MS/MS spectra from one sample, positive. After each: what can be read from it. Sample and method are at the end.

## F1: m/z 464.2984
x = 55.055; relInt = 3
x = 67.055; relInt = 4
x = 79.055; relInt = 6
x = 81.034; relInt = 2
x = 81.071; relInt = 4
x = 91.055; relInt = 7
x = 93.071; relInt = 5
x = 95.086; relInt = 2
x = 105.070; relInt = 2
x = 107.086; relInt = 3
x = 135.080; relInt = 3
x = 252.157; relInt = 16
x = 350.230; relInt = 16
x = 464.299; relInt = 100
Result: C24H43NNaO6+; most likely C24H43NO6 as [M+Na]+. No structure assigned. (p = 0.77). Collision energy 27.5.
Peak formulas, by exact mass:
- 55.055 C4H7+
- 67.055 C5H7+
- 79.055 C6H7+
- 81.034 C5H5O+
- 81.071 C6H9+
- 91.055 C7H7+
- 93.071 C7H9+
- 95.086 C7H11+
- 105.070 C8H9+
- 107.086 C8H11+
- 135.080 C9H11O+
- 252.157 C12H23NNaO3+
- 350.230 C18H33NNaO4+
- 464.299 C24H43NNaO6+ precursor

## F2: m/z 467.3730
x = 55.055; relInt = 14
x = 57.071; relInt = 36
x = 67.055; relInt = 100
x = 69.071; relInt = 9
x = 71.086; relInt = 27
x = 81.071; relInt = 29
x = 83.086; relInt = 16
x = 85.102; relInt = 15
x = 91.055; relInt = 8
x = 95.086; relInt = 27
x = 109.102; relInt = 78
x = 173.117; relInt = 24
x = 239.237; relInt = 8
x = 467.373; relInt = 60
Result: Best ion formula, uncertain: C28H51O5+. (p = 0.81). Collision energy 27.5.
Peak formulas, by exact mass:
- 55.055 C4H7+
- 57.071 C4H9+
- 67.055 C5H7+
- 69.071 C5H9+
- 71.086 C5H11+
- 81.071 C6H9+
- 83.086 C6H11+
- 85.102 C6H13+
- 91.055 C7H7+
- 95.086 C7H11+
- 109.102 C8H13+
- 173.117 C9H17O3+
- 239.237 C16H31O+
- 467.373 C28H51O5+ precursor

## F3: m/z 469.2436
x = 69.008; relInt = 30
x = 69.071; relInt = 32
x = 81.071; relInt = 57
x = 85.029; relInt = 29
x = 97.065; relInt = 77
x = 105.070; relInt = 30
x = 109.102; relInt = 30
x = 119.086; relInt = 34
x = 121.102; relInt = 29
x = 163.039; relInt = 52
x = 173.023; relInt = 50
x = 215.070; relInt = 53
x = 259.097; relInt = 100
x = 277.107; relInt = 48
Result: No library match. Formula: undetermined. Fragments with one fitting formula: 121.102 C9H13+, 119.086 C9H11+, 109.102 C8H13+, 105.070 C8H9+, 97.065 C6H9O+, 85.029 C4H5O2+, 81.071 C6H9+, 69.008 C2HN2O+. Collision energy 27.5.

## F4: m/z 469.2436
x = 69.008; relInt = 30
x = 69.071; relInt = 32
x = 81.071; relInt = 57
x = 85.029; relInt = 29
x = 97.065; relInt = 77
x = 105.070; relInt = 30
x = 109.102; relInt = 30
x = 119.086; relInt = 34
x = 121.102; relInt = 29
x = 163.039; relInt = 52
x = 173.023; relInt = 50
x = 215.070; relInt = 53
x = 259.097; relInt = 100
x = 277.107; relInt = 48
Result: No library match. Formula: undetermined. Fragments with one fitting formula: 121.102 C9H13+, 119.086 C9H11+, 109.102 C8H13+, 105.070 C8H9+, 97.065 C6H9O+, 85.029 C4H5O2+, 81.071 C6H9+, 69.008 C2HN2O+. Collision energy 27.5.

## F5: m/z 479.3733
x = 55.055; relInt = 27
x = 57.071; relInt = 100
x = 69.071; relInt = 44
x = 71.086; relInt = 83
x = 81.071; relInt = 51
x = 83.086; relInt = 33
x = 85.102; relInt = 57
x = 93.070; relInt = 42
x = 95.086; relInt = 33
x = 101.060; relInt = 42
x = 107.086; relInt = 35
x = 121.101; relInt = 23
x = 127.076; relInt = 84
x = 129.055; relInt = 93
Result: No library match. Formula: undetermined. Fragments with one fitting formula: 129.055 C6H9O3+, 127.076 C7H11O2+, 121.101 C9H13+, 107.086 C8H11+, 101.060 C5H9O2+, 95.086 C7H11+, 93.070 C7H9+, 85.102 C6H13+, 83.086 C6H11+, 81.071 C6H9+. Collision energy 27.5.

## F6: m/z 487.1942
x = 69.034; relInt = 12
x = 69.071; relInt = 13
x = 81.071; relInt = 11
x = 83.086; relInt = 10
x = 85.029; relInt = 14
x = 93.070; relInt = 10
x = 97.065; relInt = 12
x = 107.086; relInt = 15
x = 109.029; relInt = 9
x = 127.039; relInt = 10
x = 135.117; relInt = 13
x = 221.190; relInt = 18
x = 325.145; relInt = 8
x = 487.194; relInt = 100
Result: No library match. Formula: undetermined. Fragments with one fitting formula: 135.117 C10H15+, 127.039 C6H7O3+, 109.029 C6H5O2+, 107.086 C8H11+, 97.065 C6H9O+, 93.070 C7H9+, 85.029 C4H5O2+, 83.086 C6H11+, 81.071 C6H9+. Collision energy 27.5.

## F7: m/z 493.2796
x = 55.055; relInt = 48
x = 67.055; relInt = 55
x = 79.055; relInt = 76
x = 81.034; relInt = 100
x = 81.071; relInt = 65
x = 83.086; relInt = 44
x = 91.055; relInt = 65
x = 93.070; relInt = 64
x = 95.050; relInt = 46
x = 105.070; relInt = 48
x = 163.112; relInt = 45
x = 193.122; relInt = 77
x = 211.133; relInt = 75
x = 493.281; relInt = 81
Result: Best ion formula, uncertain: C27H41O8+. (p = 0.81). Collision energy 27.5.
Peak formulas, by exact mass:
- 55.055 C4H7+
- 67.055 C5H7+
- 79.055 C6H7+
- 81.034 C5H5O+
- 81.071 C6H9+
- 83.086 C6H11+
- 91.055 C7H7+
- 93.070 C7H9+
- 95.050 C6H7O+
- 105.070 C8H9+
- 163.112 C11H15O+
- 193.122 C12H17O2+
- 211.133 C12H19O3+
- 493.281 C27H41O8+ precursor

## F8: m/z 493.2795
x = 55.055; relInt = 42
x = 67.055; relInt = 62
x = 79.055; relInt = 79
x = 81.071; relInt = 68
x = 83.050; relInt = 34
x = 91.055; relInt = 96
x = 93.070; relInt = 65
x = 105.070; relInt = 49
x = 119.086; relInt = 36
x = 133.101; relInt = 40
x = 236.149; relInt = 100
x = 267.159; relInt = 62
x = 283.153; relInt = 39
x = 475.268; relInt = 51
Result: Best ion formula, uncertain: C27H41O8+. (p = 0.81). Collision energy 27.5.
Peak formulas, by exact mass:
- 55.055 C4H7+
- 67.055 C5H7+
- 79.055 C6H7+
- 81.071 C6H9+
- 83.050 C5H7O+
- 91.055 C7H7+
- 93.070 C7H9+
- 105.070 C8H9+
- 119.086 C9H11+
- 133.101 C10H13+
- 267.159 C15H23O4+

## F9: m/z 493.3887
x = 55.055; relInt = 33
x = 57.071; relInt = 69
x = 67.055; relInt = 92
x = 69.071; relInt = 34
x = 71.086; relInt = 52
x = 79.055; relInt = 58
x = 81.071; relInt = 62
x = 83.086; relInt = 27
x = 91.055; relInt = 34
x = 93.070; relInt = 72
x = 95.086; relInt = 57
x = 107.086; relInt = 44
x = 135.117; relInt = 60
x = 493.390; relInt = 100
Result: Best ion formula, uncertain: C30H53O5+. Collision energy 27.5.
Peak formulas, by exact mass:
- 55.055 C4H7+
- 57.071 C4H9+
- 67.055 C5H7+
- 69.071 C5H9+
- 71.086 C5H11+
- 79.055 C6H7+
- 81.071 C6H9+
- 83.086 C6H11+
- 91.055 C7H7+
- 93.070 C7H9+
- 95.086 C7H11+
- 107.086 C8H11+
- 135.117 C10H15+
- 493.390 C30H53O5+ precursor

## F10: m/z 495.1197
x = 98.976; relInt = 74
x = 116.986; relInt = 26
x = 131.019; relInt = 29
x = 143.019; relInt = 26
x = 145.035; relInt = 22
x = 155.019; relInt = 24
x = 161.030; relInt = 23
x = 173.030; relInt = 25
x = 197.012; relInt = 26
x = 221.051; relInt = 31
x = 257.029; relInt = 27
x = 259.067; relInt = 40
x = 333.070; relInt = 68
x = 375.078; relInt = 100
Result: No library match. Formula: undetermined. Collision energy 27.5.

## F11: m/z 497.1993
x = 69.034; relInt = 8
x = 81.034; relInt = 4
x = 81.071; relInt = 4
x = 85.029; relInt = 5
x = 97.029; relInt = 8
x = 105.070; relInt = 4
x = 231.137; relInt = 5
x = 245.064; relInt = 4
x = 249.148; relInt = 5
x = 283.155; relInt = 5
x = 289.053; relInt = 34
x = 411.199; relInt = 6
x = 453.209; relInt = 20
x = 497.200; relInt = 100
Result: Best ion formula, uncertain: C22H34NaO11+. (p = 0.84). Collision energy 27.5.
Peak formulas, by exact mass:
- 69.034 C4H5O+
- 81.034 C5H5O+
- 81.071 C6H9+
- 85.029 C4H5O2+
- 97.029 C5H5O2+
- 105.070 C8H9+
- 231.137 C13H20NaO2+
- 245.064 C8H14NaO7+
- 249.148 C13H22NaO3+
- 283.155 C15H23O5+
- 289.053 C9H14NaO9+
- 411.199 C19H32NaO8+
- 497.200 C22H34NaO11+ precursor

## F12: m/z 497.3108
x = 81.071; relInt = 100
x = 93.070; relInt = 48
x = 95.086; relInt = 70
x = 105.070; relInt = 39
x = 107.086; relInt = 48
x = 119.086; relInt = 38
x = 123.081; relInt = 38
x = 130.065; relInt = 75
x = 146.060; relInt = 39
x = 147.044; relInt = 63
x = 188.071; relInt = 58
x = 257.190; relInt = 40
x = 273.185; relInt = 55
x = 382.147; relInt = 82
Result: Best ion formula, uncertain: C27H45O8+. (p = 0.84). Collision energy 27.5.
Peak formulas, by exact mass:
- 81.071 C6H9+
- 93.070 C7H9+
- 95.086 C7H11+
- 105.070 C8H9+
- 107.086 C8H11+
- 119.086 C9H11+
- 123.081 C8H11O+
- 147.044 C9H7O2+
- 257.190 C18H25O+

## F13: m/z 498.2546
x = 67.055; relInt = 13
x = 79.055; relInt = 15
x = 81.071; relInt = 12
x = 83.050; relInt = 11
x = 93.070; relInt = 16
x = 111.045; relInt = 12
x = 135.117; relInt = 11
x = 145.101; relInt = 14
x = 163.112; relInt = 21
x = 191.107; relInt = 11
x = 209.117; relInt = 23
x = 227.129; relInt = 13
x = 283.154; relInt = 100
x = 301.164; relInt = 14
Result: C21H40NO12+; most likely C21H36O12 as [M+NH4]+. No structure assigned. (p = 0.99). Collision energy 27.5.
Peak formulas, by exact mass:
- 67.055 C5H7+
- 79.055 C6H7+
- 81.071 C6H9+
- 83.050 C5H7O+
- 93.070 C7H9+
- 111.045 C6H7O2+
- 135.117 C10H15+
- 145.101 C11H13+
- 163.112 C11H15O+
- 191.107 C12H15O2+
- 209.117 C12H17O3+
- 227.129 C12H19O4+

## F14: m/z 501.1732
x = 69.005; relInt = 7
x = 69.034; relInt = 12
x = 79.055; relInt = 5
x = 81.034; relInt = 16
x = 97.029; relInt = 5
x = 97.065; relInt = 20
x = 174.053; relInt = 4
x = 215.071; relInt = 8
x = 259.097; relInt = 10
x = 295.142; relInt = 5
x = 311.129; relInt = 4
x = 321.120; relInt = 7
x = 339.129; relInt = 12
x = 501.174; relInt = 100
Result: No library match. Formula: undetermined. Fragments with one fitting formula: 97.065 C6H9O+, 97.029 C5H5O2+, 81.034 C5H5O+, 79.055 C6H7+. Collision energy 27.5.

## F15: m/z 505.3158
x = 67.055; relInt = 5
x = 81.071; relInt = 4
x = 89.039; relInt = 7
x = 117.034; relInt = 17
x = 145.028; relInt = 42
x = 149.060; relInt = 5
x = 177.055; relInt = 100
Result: Best ion formula, uncertain: C29H45O7+. (p = 0.54). Collision energy 27.5.
Peak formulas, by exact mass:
- 67.055 C5H7+
- 81.071 C6H9+
- 89.039 C7H5+
- 117.034 C8H5O+
- 145.028 C9H5O2+
- 149.060 C9H9O2+
- 177.055 C10H9O3+
Ranked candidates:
- COc1cc(C=CC(=O)OCCCCCCCCCCCCCCC2C(=O)OC(C)C2O)ccc1O as [M+H]+ (in silico) 0.06
- COc1cc(C=CC(=O)OCCCCCCCCCCCCCCCC(=O)OC(CO)CO)ccc1O as [M+H-H2O]+ 0.06
- not listed 0.88

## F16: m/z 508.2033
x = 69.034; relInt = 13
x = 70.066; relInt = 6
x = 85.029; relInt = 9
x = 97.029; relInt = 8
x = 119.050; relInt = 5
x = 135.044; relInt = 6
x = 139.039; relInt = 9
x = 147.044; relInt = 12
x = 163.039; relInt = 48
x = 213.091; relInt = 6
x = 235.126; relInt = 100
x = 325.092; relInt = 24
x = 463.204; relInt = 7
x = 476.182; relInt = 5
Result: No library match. Formula: undetermined. Fragments with one fitting formula: 97.029 C5H5O2+, 85.029 C4H5O2+. Collision energy 27.5.

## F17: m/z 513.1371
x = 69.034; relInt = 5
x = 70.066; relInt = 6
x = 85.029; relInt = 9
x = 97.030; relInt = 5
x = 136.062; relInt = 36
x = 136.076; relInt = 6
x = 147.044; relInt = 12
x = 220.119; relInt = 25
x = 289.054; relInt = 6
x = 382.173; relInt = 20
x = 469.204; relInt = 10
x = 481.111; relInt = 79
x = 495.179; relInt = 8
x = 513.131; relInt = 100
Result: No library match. Formula: undetermined. Losses from the precursor: CH4O to 481.111. Fragments with one fitting formula: 136.076 C8H10NO+, 136.062 C5H6N5+, 85.029 C4H5O2+. Collision energy 27.5.

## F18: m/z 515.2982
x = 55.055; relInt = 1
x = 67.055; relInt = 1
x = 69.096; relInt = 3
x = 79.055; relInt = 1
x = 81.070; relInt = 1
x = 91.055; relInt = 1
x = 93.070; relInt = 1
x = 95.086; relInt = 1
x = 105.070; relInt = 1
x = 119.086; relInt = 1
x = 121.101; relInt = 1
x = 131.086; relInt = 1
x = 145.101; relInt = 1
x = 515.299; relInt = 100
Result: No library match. Formula: undetermined. Fragments with one fitting formula: 131.086 C10H11+, 121.101 C9H13+, 119.086 C9H11+, 105.070 C8H9+, 95.086 C7H11+, 93.070 C7H9+, 91.055 C7H7+, 81.070 C6H9+, 79.055 C6H7+, 67.055 C5H7+. Collision energy 27.5.

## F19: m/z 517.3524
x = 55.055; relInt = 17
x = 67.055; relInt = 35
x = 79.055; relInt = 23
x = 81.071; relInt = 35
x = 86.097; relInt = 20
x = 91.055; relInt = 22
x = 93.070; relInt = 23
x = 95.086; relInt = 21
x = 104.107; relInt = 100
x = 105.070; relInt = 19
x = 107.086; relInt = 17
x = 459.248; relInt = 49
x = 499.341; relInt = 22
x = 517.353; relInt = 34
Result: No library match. Formula: undetermined. Fragments with one fitting formula: 107.086 C8H11+, 105.070 C8H9+, 104.107 C5H14NO+, 95.086 C7H11+, 93.070 C7H9+, 91.055 C7H7+, 86.097 C5H12N+, 81.071 C6H9+, 79.055 C6H7+. Collision energy 27.5.

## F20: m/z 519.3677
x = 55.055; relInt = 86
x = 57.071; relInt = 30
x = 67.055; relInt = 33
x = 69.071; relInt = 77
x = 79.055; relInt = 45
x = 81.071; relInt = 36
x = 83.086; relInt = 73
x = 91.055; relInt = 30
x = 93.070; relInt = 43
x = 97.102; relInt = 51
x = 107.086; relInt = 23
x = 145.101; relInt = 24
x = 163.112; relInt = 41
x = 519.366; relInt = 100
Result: Best ion formula, uncertain: C31H51O6+. (p = 0.77). Collision energy 27.5.
Peak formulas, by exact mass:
- 55.055 C4H7+
- 57.071 C4H9+
- 67.055 C5H7+
- 69.071 C5H9+
- 79.055 C6H7+
- 81.071 C6H9+
- 83.086 C6H11+
- 91.055 C7H7+
- 93.070 C7H9+
- 97.102 C7H13+
- 107.086 C8H11+
- 145.101 C11H13+
- 163.112 C11H15O+
- 519.366 C31H51O6+ precursor

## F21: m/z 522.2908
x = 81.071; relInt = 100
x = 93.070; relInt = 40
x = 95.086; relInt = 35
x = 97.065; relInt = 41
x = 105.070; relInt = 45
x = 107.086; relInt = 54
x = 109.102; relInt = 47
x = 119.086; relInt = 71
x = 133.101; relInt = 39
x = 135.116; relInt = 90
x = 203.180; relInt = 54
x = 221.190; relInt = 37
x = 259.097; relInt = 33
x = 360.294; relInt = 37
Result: C24H44NO11+; most likely C24H40O11 as [M+NH4]+. No structure assigned. (p = 0.88). Collision energy 27.5.
Peak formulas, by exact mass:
- 81.071 C6H9+
- 93.070 C7H9+
- 95.086 C7H11+
- 97.065 C6H9O+
- 105.070 C8H9+
- 107.086 C8H11+
- 109.102 C8H13+
- 119.086 C9H11+
- 133.101 C10H13+
- 135.116 C10H15+
- 203.180 C15H23+
- 221.190 C15H25O+
- 259.097 C15H15O4+

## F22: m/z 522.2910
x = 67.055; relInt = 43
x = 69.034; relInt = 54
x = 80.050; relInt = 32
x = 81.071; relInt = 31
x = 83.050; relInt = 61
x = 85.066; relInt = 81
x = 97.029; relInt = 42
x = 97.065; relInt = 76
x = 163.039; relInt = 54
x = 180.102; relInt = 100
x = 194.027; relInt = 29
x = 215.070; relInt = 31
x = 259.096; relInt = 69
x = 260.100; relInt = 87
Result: Best ion formula, uncertain: C24H44NO11+. (p = 0.72). Collision energy 27.5.
Peak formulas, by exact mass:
- 67.055 C5H7+
- 69.034 C4H5O+
- 80.050 C5H6N+
- 81.071 C6H9+
- 83.050 C5H7O+
- 85.066 C5H9O+
- 97.029 C5H5O2+
- 97.065 C6H9O+
- 163.039 C9H7O3+
- 180.102 C10H14NO2+
- 215.070 C13H11O3+
- 259.096 C15H15O4+

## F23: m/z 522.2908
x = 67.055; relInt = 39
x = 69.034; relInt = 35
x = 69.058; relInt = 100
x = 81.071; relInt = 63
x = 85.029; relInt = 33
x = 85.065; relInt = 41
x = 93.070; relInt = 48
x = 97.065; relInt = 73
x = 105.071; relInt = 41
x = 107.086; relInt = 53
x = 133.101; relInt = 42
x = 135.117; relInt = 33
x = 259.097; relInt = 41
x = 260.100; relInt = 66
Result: Best ion formula, uncertain: C24H44NO11+. (p = 0.81). Collision energy 27.5.
Peak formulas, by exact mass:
- 67.055 C5H7+
- 69.034 C4H5O+
- 81.071 C6H9+
- 85.029 C4H5O2+
- 85.065 C5H9O+
- 93.070 C7H9+
- 97.065 C6H9O+
- 105.071 C8H9+
- 107.086 C8H11+
- 133.101 C10H13+
- 135.117 C10H15+
- 259.097 C15H15O4+

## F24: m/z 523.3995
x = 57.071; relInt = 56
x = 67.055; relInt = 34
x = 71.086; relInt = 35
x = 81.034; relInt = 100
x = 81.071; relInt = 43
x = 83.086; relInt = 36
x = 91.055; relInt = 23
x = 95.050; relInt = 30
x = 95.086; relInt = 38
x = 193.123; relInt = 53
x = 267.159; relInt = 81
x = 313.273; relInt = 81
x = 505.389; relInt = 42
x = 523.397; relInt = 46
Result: C31H55O6+; most likely C31H54O6 as [M+H]+. No structure assigned. (p = 0.82). Collision energy 27.5.
Peak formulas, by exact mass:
- 57.071 C4H9+
- 67.055 C5H7+
- 71.086 C5H11+
- 81.034 C5H5O+
- 81.071 C6H9+
- 83.086 C6H11+
- 91.055 C7H7+
- 95.050 C6H7O+
- 95.086 C7H11+
- 193.123 C12H17O2+
- 267.159 C15H23O4+
- 505.389 C31H53O5+
- 523.397 C31H55O6+ precursor

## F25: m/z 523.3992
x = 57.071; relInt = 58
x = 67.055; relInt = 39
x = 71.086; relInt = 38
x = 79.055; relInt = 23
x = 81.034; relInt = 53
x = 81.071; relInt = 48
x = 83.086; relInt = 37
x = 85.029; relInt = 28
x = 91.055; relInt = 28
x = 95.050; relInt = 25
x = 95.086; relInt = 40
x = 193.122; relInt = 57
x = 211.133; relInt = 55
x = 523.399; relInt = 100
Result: Best ion formula, uncertain: C31H55O6+. (p = 0.81). Collision energy 27.5.
Peak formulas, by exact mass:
- 57.071 C4H9+
- 67.055 C5H7+
- 71.086 C5H11+
- 79.055 C6H7+
- 81.034 C5H5O+
- 81.071 C6H9+
- 83.086 C6H11+
- 85.029 C4H5O2+
- 91.055 C7H7+
- 95.050 C6H7O+
- 95.086 C7H11+
- 193.122 C12H17O2+
- 211.133 C12H19O3+
- 523.399 C31H55O6+ precursor

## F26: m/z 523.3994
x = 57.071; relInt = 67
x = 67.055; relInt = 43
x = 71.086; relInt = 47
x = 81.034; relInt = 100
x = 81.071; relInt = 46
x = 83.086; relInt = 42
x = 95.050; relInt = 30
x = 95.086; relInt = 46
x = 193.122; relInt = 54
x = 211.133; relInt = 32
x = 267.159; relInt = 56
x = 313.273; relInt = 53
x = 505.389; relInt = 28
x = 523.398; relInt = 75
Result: C31H55O6+; most likely C31H54O6 as [M+H]+. No structure assigned. (p = 0.82). Collision energy 27.5.
Peak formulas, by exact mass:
- 57.071 C4H9+
- 67.055 C5H7+
- 71.086 C5H11+
- 81.034 C5H5O+
- 81.071 C6H9+
- 83.086 C6H11+
- 95.050 C6H7O+
- 95.086 C7H11+
- 193.122 C12H17O2+
- 211.133 C12H19O3+
- 267.159 C15H23O4+
- 505.389 C31H53O5+
- 523.398 C31H55O6+ precursor

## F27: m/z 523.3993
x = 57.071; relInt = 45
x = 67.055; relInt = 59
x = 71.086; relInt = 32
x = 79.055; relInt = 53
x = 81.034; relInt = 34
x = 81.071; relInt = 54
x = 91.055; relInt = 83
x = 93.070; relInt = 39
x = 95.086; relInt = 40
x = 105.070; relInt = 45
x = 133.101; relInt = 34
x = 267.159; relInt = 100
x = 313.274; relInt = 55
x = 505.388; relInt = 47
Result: C31H55O6+; most likely C31H54O6 as [M+H]+. No structure assigned. (p = 0.81). Collision energy 27.5.
Peak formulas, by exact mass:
- 57.071 C4H9+
- 67.055 C5H7+
- 71.086 C5H11+
- 79.055 C6H7+
- 81.034 C5H5O+
- 81.071 C6H9+
- 91.055 C7H7+
- 93.070 C7H9+
- 95.086 C7H11+
- 105.070 C8H9+
- 133.101 C10H13+
- 267.159 C15H23O4+
- 313.274 C19H37O3+

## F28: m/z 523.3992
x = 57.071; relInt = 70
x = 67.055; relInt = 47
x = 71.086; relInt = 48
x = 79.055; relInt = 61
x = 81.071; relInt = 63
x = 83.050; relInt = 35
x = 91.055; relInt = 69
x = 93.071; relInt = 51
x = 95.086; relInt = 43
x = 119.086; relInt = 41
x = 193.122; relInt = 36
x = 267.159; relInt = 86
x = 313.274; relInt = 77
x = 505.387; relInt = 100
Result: C31H55O6+; most likely C31H54O6 as [M+H]+. No structure assigned. (p = 0.80). Collision energy 27.5.
Peak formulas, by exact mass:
- 57.071 C4H9+
- 67.055 C5H7+
- 71.086 C5H11+
- 79.055 C6H7+
- 81.071 C6H9+
- 83.050 C5H7O+
- 91.055 C7H7+
- 93.071 C7H9+
- 95.086 C7H11+
- 119.086 C9H11+
- 193.122 C12H17O2+
- 267.159 C15H23O4+
- 313.274 C19H37O3+

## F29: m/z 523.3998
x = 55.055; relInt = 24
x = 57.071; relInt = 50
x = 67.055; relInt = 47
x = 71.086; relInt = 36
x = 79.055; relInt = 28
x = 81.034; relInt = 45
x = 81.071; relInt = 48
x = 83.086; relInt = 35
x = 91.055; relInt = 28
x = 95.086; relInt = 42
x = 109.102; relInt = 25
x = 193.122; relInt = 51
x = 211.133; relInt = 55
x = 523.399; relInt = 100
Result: Best ion formula, uncertain: C31H55O6+. (p = 0.81). Collision energy 27.5.
Peak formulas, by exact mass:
- 55.055 C4H7+
- 57.071 C4H9+
- 67.055 C5H7+
- 71.086 C5H11+
- 79.055 C6H7+
- 81.034 C5H5O+
- 81.071 C6H9+
- 83.086 C6H11+
- 91.055 C7H7+
- 95.086 C7H11+
- 109.102 C8H13+
- 193.122 C12H17O2+
- 211.133 C12H19O3+
- 523.399 C31H55O6+ precursor

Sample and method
Study organism: Lygodium japonicum
Acquired on: Q Exactive
Study: Reference metabolome of Lygodium japonicum, several tissues, redundant spectra removed
